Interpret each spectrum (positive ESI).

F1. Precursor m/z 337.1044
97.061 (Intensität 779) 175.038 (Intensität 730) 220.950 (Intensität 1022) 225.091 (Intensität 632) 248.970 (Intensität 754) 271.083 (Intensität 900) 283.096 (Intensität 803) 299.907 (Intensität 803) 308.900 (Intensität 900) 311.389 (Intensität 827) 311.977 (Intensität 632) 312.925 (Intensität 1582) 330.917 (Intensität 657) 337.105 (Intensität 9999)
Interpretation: Ion formula C18H18NaO5+; adduct and structure open. Another ion of the same compound would help confirm this. Eluted at 5.2 min.

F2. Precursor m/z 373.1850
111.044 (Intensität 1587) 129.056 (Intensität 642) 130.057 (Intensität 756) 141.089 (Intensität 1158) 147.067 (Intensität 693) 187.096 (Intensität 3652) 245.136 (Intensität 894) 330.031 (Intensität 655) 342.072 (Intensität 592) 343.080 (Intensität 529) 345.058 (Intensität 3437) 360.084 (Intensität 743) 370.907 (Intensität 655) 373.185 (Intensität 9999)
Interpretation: Ion formula C18H29O8+; adduct and structure open. A better scan would help confirm this. Eluted at 5.2 min.

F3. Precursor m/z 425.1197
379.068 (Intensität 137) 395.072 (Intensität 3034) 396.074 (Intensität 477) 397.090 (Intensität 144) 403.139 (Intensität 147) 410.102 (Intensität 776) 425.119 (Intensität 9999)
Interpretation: Ion C21H22NaO8+, likely [M+Na]+ of C21H22O8; structure open. A better scan would help confirm this. Eluted at 5.2 min.
Peak assignments: 395.072 C19H16NaO8+ (loss of C2H6) | 397.090 C19H18NaO8+ (loss of C2H4) | 425.119 C21H22NaO8+ precursor

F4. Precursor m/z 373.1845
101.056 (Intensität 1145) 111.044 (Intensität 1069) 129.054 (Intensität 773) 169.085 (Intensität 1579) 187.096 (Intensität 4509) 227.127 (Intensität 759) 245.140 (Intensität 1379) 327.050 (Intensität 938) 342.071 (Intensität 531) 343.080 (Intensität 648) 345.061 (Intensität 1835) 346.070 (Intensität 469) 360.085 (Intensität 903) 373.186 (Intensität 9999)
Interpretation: Ion formula probably C18H29O8+. Eluted at 5.2 min.
Peak assignments: 111.044 C6H7O2+ | 129.054 C6H9O3+ | 169.085 C9H13O3+ | 187.096 C9H15O4+ | 227.127 C12H19O4+ | 245.140 C12H21O5+ | 373.186 C18H29O8+ precursor

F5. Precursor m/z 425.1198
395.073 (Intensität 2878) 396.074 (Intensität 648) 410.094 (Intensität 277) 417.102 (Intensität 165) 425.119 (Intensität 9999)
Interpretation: Ion C21H22NaO8+, likely [M+Na]+ of C21H22O8; structure open. A better scan would help confirm this. Eluted at 5.2 min.
Peak assignments: 395.073 C19H16NaO8+ (loss of C2H6) | 425.119 C21H22NaO8+ precursor

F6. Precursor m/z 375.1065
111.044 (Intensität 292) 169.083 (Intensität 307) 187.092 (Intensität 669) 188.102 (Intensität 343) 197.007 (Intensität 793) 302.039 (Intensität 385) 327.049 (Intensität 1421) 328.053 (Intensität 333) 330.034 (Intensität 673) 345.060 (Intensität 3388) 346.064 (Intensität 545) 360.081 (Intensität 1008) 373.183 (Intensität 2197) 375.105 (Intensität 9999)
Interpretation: Ion C19H19O8+, likely [M+H]+ of C19H18O8; structure open. A better scan would help confirm this. Eluted at 5.2 min.
Peak assignments: 111.044 C6H7O2+ | 197.007 C8H5O6+ | 327.049 C17H11O7+ (loss of C2H8O) | 345.060 C17H13O8+ (loss of C2H6) | 375.105 C19H19O8+ precursor

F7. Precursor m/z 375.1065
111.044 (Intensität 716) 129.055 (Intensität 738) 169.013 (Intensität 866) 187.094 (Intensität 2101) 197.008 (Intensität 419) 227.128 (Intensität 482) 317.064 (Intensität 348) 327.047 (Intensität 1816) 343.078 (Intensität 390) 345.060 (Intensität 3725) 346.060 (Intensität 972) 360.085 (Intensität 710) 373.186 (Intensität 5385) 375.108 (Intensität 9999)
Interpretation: Ion C19H19O8+, likely [M+H]+ of C19H18O8; structure open. Eluted at 5.3 min.
Peak assignments: 111.044 C6H7O2+ | 129.055 C6H9O3+ | 169.013 C7H5O5+ | 197.008 C8H5O6+ | 317.064 C16H13O7+ (loss of C3H6O) | 327.047 C17H11O7+ (loss of C2H8O) | 343.078 C18H15O7+ (loss of CH4O) | 345.060 C17H13O8+ (loss of C2H6) | 375.108 C19H19O8+ precursor

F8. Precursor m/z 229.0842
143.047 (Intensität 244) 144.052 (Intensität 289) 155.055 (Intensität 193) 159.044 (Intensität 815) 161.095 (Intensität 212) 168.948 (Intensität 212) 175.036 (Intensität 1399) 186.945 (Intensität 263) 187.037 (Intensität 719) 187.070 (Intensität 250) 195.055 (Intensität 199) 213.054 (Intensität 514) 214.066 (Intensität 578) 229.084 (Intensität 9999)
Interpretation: Ion formula probably C14H13O3+. Eluted at 5.3 min.

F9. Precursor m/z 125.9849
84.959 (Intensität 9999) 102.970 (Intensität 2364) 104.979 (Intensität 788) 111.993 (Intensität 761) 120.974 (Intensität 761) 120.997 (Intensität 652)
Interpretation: Likely calcium adduct ion: CaC3H4NO2+. Eluted at 5.4 min.

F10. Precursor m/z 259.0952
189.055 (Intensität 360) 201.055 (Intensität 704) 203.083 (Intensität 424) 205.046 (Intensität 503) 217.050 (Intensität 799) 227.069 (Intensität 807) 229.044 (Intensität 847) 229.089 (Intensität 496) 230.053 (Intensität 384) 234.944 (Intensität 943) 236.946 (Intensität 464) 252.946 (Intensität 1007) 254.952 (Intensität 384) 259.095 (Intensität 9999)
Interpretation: Ion formula C15H15O4+; adduct and structure open. A better scan would help confirm this. Eluted at 5.4 min.

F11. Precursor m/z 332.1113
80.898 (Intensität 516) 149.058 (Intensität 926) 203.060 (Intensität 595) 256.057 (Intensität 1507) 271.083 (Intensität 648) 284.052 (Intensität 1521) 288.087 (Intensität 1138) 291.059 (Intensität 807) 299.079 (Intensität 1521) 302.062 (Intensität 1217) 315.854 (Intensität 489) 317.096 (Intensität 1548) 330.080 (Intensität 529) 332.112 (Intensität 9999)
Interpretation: Ion formula probably C17H18NO6+. Eluted at 5.4 min.

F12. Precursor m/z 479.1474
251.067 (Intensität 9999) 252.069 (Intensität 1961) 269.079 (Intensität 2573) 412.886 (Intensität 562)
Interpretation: Ion formula probably C28H24NaO6+. A better scan would help confirm this. Eluted at 5.4 min.
Peak assignments: 251.067 C14H12NaO3+

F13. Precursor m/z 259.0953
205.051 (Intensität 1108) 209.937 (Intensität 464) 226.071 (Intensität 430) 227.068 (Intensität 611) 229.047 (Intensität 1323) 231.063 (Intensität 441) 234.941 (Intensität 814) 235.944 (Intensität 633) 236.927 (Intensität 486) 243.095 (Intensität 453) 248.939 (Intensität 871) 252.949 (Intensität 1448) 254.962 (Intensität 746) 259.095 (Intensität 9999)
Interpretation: Ion formula C15H15O4+; adduct and structure open. A better scan would help confirm this. Eluted at 5.5 min.

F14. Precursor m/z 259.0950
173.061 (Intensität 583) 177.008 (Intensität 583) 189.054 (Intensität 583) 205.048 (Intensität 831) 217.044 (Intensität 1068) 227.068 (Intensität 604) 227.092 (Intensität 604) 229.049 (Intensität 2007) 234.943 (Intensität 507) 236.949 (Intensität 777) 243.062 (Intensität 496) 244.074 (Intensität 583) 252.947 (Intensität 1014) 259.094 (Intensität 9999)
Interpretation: Ion formula probably C15H15O4+. Eluted at 5.5 min.

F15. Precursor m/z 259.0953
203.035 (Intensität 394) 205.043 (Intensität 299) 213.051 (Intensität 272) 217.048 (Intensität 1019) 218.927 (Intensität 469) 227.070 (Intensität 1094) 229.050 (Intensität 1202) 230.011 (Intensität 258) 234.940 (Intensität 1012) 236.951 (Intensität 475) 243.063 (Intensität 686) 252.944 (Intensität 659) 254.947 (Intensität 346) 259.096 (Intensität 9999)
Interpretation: Ion formula probably C15H15O4+. Eluted at 5.5 min.

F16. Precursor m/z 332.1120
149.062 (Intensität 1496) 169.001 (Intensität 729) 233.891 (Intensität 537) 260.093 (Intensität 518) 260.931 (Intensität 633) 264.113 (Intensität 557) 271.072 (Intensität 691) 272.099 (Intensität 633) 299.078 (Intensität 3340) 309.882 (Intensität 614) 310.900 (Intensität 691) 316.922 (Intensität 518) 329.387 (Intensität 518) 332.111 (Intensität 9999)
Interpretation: Ion formula probably C17H18NO6+. A better scan would help confirm this. Eluted at 5.5 min.

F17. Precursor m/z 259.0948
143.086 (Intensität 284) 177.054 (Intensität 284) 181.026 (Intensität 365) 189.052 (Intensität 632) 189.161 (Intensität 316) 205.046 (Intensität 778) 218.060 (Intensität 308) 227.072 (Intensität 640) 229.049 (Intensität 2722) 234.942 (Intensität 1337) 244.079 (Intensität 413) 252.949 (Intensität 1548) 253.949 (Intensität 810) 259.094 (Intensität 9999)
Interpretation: Ion formula C15H15O4+; adduct and structure open. A better scan would help confirm this. Eluted at 5.5 min.

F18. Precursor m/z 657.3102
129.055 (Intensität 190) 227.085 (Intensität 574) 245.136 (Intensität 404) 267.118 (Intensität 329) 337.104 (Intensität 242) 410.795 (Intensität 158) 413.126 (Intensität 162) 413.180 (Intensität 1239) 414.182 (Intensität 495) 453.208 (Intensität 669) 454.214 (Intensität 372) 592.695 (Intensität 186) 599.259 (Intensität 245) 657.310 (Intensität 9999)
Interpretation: Candidate ion formulas, none certain: C36H49O9S+ (score 0.10, explains 70%). Eluted at 5.6 min.

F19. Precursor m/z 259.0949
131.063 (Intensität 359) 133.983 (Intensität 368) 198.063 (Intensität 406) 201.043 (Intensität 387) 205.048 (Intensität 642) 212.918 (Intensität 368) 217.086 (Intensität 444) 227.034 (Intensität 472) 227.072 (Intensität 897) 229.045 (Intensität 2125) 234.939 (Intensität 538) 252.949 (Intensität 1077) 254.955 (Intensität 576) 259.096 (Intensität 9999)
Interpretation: Ion formula C15H15O4+; adduct and structure open. A better scan would help confirm this. Eluted at 5.6 min.

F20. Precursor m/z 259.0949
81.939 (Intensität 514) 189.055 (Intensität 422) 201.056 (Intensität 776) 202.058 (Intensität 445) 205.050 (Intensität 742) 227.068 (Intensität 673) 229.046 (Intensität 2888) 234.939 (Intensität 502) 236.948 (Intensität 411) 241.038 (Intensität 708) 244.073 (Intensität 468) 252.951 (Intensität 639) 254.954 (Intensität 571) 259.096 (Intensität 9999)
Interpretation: Ion formula C15H15O4+; adduct and structure open. A better scan would help confirm this. Eluted at 5.6 min.

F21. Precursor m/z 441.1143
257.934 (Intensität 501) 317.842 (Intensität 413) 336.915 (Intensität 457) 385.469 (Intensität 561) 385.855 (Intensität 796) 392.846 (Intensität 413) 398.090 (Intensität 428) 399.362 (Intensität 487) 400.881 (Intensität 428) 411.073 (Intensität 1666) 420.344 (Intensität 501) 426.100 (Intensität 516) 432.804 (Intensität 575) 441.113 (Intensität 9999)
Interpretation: Ion formula probably C21H22NaO9+. A better scan would help confirm this. Eluted at 5.6 min.

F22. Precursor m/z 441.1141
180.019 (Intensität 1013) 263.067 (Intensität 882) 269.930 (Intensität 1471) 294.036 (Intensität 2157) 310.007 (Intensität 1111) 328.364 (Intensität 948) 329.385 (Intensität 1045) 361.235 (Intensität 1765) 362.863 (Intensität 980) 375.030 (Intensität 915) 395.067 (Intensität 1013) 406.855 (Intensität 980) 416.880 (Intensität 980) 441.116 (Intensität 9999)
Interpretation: Ion formula C21H22NaO9+; adduct and structure open. A better scan would help confirm this. Eluted at 5.7 min.

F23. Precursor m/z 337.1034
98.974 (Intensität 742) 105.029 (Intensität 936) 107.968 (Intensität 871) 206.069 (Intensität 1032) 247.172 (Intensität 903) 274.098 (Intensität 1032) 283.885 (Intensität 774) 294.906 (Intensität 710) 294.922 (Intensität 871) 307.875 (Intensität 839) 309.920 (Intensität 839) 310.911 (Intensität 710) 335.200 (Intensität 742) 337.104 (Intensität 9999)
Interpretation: Ion formula probably C18H18NaO5+. Another ion of the same compound would help confirm this. Eluted at 5.7 min.

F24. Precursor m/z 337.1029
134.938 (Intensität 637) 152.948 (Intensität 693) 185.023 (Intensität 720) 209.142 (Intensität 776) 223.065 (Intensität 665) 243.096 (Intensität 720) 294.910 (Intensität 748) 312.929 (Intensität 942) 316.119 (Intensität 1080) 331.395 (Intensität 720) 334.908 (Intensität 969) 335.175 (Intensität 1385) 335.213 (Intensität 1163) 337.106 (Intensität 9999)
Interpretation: Ion formula probably C18H18NaO5+. Another ion of the same compound would help confirm this. Eluted at 5.7 min.

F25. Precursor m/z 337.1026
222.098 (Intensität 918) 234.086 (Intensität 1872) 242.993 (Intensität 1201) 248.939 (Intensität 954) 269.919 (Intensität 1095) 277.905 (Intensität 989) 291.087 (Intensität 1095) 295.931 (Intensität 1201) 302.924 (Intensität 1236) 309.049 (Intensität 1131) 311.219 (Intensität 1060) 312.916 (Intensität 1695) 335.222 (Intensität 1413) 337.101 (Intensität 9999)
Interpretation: Ion formula probably C18H18NaO5+. Another ion of the same compound would help confirm this. Eluted at 5.8 min.

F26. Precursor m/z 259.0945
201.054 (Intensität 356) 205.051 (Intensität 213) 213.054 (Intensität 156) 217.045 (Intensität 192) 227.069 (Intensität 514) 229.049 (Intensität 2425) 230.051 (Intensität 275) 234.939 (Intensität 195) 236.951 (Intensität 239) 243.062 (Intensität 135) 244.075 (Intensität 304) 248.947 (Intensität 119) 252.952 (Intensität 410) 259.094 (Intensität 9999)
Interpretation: Ion formula probably C15H15O4+. Eluted at 5.8 min.
Peak assignments: 201.054 C12H9O3+ (loss of C3H6O) | 205.051 C11H9O4+ (loss of C4H6) | 213.054 C13H9O3+ (loss of C2H6O) | 227.069 C14H11O3+ (loss of CH4O) | 229.049 C13H9O4+ (loss of C2H6) | 259.094 C15H15O4+ precursor
Ranked candidates for C15H14O4 [M+H]+: Xanthoxyletin, COc1c2c(cc3oc(=O)ccc13)OC(C)(C)C=C2 (25%) | 5-Methoxyseselin, COc1cc2c(c3oc(=O)ccc13)C=CC(C)(C)O2 (9%) | Alloxanthoxyletin, COc1cc2oc(=O)ccc2c2c1C=CC(C)(C)O2 (5%) | something else (61%)

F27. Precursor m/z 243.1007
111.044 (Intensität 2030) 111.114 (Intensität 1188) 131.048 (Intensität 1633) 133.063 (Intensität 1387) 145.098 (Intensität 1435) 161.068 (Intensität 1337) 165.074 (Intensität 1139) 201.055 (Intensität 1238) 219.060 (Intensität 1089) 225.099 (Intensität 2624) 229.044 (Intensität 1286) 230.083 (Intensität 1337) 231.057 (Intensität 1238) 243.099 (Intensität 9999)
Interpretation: Ion formula probably C15H15O3+. A better scan would help confirm this. Eluted at 5.8 min.

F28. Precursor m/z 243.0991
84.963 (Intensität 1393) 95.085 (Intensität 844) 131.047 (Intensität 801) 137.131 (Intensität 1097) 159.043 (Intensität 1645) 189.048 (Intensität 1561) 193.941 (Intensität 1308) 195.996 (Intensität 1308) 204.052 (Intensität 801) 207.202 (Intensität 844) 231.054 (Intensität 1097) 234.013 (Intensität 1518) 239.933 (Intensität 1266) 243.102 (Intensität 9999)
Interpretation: Ion formula C15H15O3+; adduct and structure open. A better scan would help confirm this. Eluted at 5.8 min.

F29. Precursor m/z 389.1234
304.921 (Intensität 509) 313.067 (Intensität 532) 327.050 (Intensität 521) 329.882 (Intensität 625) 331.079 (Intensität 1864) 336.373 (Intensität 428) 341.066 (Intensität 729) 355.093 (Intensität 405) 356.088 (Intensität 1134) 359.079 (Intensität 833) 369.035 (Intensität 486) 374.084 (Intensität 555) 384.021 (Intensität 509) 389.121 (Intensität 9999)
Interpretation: Likely Artemetin, COc1ccc(-c2oc3cc(OC)c(OC)c(O)c3c(=O)c2OC)cc1OC or a close isomer (C20H20O8, [M+H]+). Eluted at 5.9 min.

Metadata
Source: Citrus sinensis
Acquired on: maXis 4G
Preparation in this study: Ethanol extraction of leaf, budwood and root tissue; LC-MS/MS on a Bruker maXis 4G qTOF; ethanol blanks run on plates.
Disease rating: 3
Extract: ethanol
Setting: orchard grove
Material: Budwood
Strain: Temple scion
Genotype: rootstock Cleopatra Mandarin
Data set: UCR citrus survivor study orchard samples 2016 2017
